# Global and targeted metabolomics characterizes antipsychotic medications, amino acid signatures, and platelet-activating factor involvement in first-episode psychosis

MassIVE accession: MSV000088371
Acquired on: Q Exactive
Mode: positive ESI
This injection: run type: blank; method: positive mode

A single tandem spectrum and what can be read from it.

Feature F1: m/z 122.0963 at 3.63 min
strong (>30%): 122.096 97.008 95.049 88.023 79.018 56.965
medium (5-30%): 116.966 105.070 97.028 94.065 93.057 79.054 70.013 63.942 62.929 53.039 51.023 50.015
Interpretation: C8H12N+; most likely C8H11N as [M+H]+. No structure assigned. Much of the strong signal is not assigned to this ion.
